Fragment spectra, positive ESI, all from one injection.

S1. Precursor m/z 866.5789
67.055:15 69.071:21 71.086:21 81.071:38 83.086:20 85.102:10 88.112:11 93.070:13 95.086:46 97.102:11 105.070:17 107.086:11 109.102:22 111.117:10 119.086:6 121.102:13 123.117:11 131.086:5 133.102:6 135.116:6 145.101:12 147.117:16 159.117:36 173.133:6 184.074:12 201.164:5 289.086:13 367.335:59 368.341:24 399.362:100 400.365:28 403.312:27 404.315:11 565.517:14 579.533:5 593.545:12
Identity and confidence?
Low-mass fragments fit 173.133 C13H17+, 159.117 C12H15+, 147.117 C11H15+, 145.101 C11H13+, 133.102 C10H13+, 131.086 C10H11+, 123.117 C9H15+, 121.102 C9H13+, 119.086 C9H11+, 111.117 C8H15+, 109.102 C8H13+, 107.086 C8H11+, 105.070 C8H9+, 97.102 C7H13+, 95.086 C7H11+, 93.070 C7H9+, 88.112 C5H14N+, 85.102 C6H13+, 83.086 C6H11+, 81.071 C6H9+, 71.086 C5H11+, 69.071 C5H9+, 67.055 C5H7+. RT 13.7 min.

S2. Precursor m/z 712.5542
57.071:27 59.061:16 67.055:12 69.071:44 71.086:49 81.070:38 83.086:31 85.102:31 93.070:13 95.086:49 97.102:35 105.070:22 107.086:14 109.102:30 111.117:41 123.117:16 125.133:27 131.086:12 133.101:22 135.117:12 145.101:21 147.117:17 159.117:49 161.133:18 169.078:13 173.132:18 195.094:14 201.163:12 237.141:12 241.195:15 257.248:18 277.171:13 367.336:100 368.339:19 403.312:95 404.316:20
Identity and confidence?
Low-mass fragments fit 173.132 C13H17+, 161.133 C12H17+, 159.117 C12H15+, 147.117 C11H15+, 145.101 C11H13+, 135.117 C10H15+, 133.101 C10H13+, 131.086 C10H11+, 125.133 C9H17+, 123.117 C9H15+, 111.117 C8H15+, 109.102 C8H13+, 107.086 C8H11+, 105.070 C8H9+, 97.102 C7H13+, 95.086 C7H11+, 93.070 C7H9+, 85.102 C6H13+, 83.086 C6H11+, 81.070 C6H9+, 71.086 C5H11+, 69.071 C5H9+, 67.055 C5H7+, 59.061 C2H7N2+, 57.071 C4H9+. RT 13.5 min.

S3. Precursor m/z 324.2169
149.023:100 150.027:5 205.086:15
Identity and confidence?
[M+NH4]+ of C18H26O4; a weak lead is 2-O-(3-methylbutyl) 1-O-pentyl benzene-1,2-dicarboxylate, CCCCCOC(=O)c1ccccc1C(=O)OCCC(C)C or something close to it. RT 13.8 min.
Peaks:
- m/z 149.023 C8H5O3+

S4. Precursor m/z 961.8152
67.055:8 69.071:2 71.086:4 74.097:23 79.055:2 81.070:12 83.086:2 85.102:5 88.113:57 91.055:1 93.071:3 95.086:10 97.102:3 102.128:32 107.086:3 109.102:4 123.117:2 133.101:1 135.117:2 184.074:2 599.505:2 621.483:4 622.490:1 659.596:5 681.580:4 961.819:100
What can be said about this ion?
The ion is C61H110NaO6+. RT 13.6 min.

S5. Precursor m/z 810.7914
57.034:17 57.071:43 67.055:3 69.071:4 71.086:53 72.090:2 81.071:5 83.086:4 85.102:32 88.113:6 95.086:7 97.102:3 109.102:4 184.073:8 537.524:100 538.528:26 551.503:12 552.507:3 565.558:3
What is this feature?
Ion C51H104NO5+, likely [M+NH4]+ of C51H100O5; structure open. Likely class: Glycerolipids. RT 13.6 min.
Peaks:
- m/z 57.034 C3H5O+
- m/z 57.071 C4H9+
- m/z 71.086 C5H11+
- m/z 81.071 C6H9+
- m/z 85.102 C6H13+
- m/z 95.086 C7H11+
- m/z 537.524 C35H69O3+

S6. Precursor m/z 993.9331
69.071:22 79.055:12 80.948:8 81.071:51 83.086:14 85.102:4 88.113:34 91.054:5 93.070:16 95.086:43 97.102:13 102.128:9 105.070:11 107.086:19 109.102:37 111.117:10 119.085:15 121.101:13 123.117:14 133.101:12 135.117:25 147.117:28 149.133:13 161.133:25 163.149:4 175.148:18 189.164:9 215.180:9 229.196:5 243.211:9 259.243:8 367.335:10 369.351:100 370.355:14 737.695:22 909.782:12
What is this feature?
Low-mass fragments fit 161.133 C12H17+, 149.133 C11H17+, 147.117 C11H15+, 135.117 C10H15+, 133.101 C10H13+, 123.117 C9H15+, 121.101 C9H13+, 119.085 C9H11+, 111.117 C8H15+, 109.102 C8H13+, 107.086 C8H11+, 105.070 C8H9+, 102.128 C6H16N+, 97.102 C7H13+, 95.086 C7H11+, 93.070 C7H9+, 88.113 C5H14N+, 83.086 C6H11+, 81.071 C6H9+, 79.055 C6H7+, 69.071 C5H9+. RT 13.6 min.

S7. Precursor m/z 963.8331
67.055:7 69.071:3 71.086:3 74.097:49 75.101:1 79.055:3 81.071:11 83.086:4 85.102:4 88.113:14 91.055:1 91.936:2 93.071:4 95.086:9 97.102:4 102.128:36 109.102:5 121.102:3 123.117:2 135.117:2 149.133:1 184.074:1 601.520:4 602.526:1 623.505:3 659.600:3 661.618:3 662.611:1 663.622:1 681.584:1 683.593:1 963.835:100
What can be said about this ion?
The ion is C61H112NaO6+. This ion alone may not settle the call. RT 13.8 min.

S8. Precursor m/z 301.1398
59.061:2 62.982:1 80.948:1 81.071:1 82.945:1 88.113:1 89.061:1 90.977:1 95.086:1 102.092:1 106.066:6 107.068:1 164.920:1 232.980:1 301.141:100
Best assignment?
Tentative composition C16H22NaO4+. A better scan would help confirm this. RT 13.6 min.

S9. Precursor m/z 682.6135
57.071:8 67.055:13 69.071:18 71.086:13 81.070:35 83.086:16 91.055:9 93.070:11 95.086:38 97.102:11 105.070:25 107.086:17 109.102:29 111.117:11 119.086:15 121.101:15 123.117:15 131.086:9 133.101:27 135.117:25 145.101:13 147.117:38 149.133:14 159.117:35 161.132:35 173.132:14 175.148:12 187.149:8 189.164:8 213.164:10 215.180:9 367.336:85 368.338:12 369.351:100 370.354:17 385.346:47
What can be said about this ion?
Ion C45H80NO3+, likely [M+NH4]+ of C45H76O3; structure open. Likely class: Steroids and steroid derivatives. RT 13.8 min.
Peaks:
- m/z 57.071 C4H9+
- m/z 67.055 C5H7+
- m/z 69.071 C5H9+
- m/z 71.086 C5H11+
- m/z 81.070 C6H9+
- m/z 83.086 C6H11+
- m/z 91.055 C7H7+
- m/z 93.070 C7H9+
- m/z 95.086 C7H11+
- m/z 97.102 C7H13+
- m/z 105.070 C8H9+
- m/z 107.086 C8H11+
- m/z 109.102 C8H13+
- m/z 111.117 C8H15+
- m/z 119.086 C9H11+
- m/z 121.101 C9H13+
- m/z 123.117 C9H15+
- m/z 131.086 C10H11+
- m/z 133.101 C10H13+
- m/z 135.117 C10H15+
- m/z 145.101 C11H13+
- m/z 147.117 C11H15+
- m/z 149.133 C11H17+
- m/z 159.117 C12H15+
- m/z 161.132 C12H17+
- m/z 173.132 C13H17+
- m/z 175.148 C13H19+
- m/z 187.149 C14H19+
- m/z 189.164 C14H21+
- m/z 213.164 C16H21+
- m/z 215.180 C16H23+
- m/z 367.336 C27H43+
- m/z 369.351 C27H45+
- m/z 385.346 C27H45O+

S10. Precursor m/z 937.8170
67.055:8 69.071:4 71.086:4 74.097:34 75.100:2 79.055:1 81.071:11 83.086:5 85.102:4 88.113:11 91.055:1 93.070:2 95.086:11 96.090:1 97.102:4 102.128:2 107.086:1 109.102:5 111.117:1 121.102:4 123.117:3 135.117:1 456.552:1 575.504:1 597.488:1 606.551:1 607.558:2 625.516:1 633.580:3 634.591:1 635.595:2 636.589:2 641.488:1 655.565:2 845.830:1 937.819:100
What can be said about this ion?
Tentative composition C59H110NaO6+. A better scan would help confirm this. RT 13.7 min.
Peaks:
- m/z 67.055 C5H7+
- m/z 69.071 C5H9+
- m/z 71.086 C5H11+
- m/z 81.071 C6H9+
- m/z 83.086 C6H11+
- m/z 85.102 C6H13+
- m/z 93.070 C7H9+
- m/z 95.086 C7H11+
- m/z 97.102 C7H13+
- m/z 109.102 C8H13+
- m/z 121.102 C9H13+
- m/z 123.117 C9H15+
- m/z 635.595 C39H80NaO4+
- m/z 937.819 precursor

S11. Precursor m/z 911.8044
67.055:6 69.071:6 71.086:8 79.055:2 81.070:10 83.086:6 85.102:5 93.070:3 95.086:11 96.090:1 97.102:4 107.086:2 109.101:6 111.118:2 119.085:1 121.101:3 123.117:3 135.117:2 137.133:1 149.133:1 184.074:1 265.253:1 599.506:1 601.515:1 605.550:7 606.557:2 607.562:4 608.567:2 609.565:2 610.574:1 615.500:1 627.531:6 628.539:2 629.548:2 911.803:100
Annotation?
Ion C57H108NaO6+, likely [M+Na]+ of C57H108O6; structure open. Likely class: Glycerolipids. RT 13.7 min.
Peaks:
- m/z 67.055 C5H7+
- m/z 69.071 C5H9+
- m/z 71.086 C5H11+
- m/z 79.055 C6H7+
- m/z 81.070 C6H9+
- m/z 83.086 C6H11+
- m/z 85.102 C6H13+
- m/z 93.070 C7H9+
- m/z 95.086 C7H11+
- m/z 97.102 C7H13+
- m/z 107.086 C8H11+
- m/z 109.101 C8H13+
- m/z 111.118 C8H15+
- m/z 119.085 C9H11+
- m/z 121.101 C9H13+
- m/z 123.117 C9H15+
- m/z 135.117 C10H15+
- m/z 137.133 C10H17+
- m/z 149.133 C11H17+
- m/z 265.253 C18H33O+
- m/z 599.506 C37H68NaO4+
- m/z 601.515 C37H70NaO4+
- m/z 607.562 C37H76NaO4+
- m/z 615.500 C37H68NaO5+
- m/z 627.531 C39H72NaO4+
- m/z 911.803 precursor

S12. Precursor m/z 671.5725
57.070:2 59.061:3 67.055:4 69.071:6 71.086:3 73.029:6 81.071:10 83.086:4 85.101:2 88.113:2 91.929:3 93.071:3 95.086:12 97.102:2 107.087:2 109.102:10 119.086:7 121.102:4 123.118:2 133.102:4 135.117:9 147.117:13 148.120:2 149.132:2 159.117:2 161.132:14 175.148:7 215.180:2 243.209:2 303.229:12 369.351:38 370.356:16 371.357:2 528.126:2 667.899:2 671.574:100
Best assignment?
Tentatively the lipid CE 18:2 (C45H76O2, [M+Na]+). A better scan would help confirm this. RT 13.9 min.
Peaks:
- m/z 57.070 C4H9+
- m/z 67.055 C5H7+
- m/z 69.071 C5H9+
- m/z 71.086 C5H11+
- m/z 73.029 C3H5O2+
- m/z 81.071 C6H9+
- m/z 83.086 C6H11+
- m/z 85.101 C6H13+
- m/z 93.071 C7H9+
- m/z 95.086 C7H11+
- m/z 97.102 C7H13+
- m/z 107.087 C8H11+
- m/z 109.102 C8H13+
- m/z 119.086 C9H11+
- m/z 121.102 C9H13+
- m/z 123.118 C9H15+
- m/z 133.102 C10H13+
- m/z 135.117 C10H15+
- m/z 147.117 C11H15+
- m/z 149.132 C11H17+
- m/z 159.117 C12H15+
- m/z 161.132 C12H17+
- m/z 175.148 C13H19+
- m/z 215.180 C16H23+
- m/z 303.229 C18H32NaO2+
- m/z 671.574 precursor

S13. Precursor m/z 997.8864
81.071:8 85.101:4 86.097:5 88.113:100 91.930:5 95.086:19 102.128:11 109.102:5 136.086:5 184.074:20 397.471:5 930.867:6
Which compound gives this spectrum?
Tentative composition C63H117N2O6+. This ion alone may not settle the call. RT 13.6 min.
Peaks:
- m/z 81.071 C6H9+
- m/z 85.101 C6H13+
- m/z 86.097 C5H12N+
- m/z 88.113 C5H14N+
- m/z 95.086 C7H11+
- m/z 102.128 C6H16N+
- m/z 109.102 C8H13+

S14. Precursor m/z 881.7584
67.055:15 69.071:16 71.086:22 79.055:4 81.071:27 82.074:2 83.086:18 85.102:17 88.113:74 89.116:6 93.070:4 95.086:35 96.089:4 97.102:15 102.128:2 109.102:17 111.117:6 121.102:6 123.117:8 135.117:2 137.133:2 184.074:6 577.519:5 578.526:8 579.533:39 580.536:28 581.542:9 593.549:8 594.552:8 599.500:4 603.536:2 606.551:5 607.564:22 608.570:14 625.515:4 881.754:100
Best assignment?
Tentative composition C55H102NaO6+. Likely class: Glycerolipids. A better scan would help confirm this. RT 13.7 min.
Peaks:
- m/z 67.055 C5H7+
- m/z 69.071 C5H9+
- m/z 71.086 C5H11+
- m/z 79.055 C6H7+
- m/z 81.071 C6H9+
- m/z 83.086 C6H11+
- m/z 85.102 C6H13+
- m/z 93.070 C7H9+
- m/z 95.086 C7H11+
- m/z 97.102 C7H13+
- m/z 109.102 C8H13+
- m/z 111.117 C8H15+
- m/z 121.102 C9H13+
- m/z 123.117 C9H15+
- m/z 599.500 C37H68NaO4+
- m/z 625.515 C39H70NaO4+
- m/z 881.754 precursor

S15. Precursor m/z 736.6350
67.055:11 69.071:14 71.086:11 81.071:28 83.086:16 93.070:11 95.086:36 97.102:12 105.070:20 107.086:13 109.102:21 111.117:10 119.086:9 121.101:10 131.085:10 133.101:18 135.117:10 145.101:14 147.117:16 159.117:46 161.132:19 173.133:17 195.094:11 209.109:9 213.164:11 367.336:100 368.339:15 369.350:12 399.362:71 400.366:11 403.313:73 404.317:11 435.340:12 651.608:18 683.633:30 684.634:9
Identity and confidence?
Low-mass fragments fit 173.133 C13H17+, 161.132 C12H17+, 159.117 C12H15+, 147.117 C11H15+, 145.101 C11H13+, 135.117 C10H15+, 133.101 C10H13+, 131.085 C10H11+, 121.101 C9H13+, 119.086 C9H11+, 111.117 C8H15+, 109.102 C8H13+, 107.086 C8H11+, 105.070 C8H9+, 97.102 C7H13+, 95.086 C7H11+, 93.070 C7H9+, 83.086 C6H11+, 81.071 C6H9+, 71.086 C5H11+, 69.071 C5H9+, 67.055 C5H7+. RT 13.6 min.

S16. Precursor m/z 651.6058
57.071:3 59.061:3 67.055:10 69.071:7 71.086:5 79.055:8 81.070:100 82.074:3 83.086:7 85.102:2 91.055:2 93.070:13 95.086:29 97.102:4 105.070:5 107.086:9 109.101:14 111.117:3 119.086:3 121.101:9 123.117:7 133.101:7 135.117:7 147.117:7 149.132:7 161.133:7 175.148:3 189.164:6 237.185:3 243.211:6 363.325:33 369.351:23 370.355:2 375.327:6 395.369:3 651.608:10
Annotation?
Tentatively the lipid CE 18:1 (C45H78O2, [M+H]+). RT 13.5 min.
Peaks:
- m/z 67.055 C5H7+
- m/z 69.071 C5H9+
- m/z 71.086 C5H11+
- m/z 79.055 C6H7+
- m/z 81.070 C6H9+
- m/z 83.086 C6H11+
- m/z 93.070 C7H9+
- m/z 95.086 C7H11+
- m/z 105.070 C8H9+
- m/z 107.086 C8H11+
- m/z 109.101 C8H13+
- m/z 121.101 C9H13+
- m/z 123.117 C9H15+
- m/z 133.101 C10H13+
- m/z 135.117 C10H15+
- m/z 147.117 C11H15+
- m/z 149.132 C11H17+
- m/z 161.133 C12H17+
- m/z 189.164 C14H21+
- m/z 243.211 C18H27+
- m/z 363.325 C24H43O2+
- m/z 369.351 C27H45+
- m/z 375.327 C25H43O2+
- m/z 651.608 precursor

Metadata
Species: Homo sapiens
Material: plasma
Extract: chloroform/methanol (2:1)
Title: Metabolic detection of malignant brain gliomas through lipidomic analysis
